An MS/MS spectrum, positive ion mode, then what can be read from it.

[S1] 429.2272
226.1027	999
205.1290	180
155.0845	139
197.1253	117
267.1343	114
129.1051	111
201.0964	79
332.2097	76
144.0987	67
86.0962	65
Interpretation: By mass alone: 86.0962 C5H12N+. No formula scored well. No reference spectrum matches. Observed at 448 s.

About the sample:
Source given for the study: vinegar
Mass spectrometer: Agilent 5977B,  TripleTOF5600
Material: commercial vinegar
Data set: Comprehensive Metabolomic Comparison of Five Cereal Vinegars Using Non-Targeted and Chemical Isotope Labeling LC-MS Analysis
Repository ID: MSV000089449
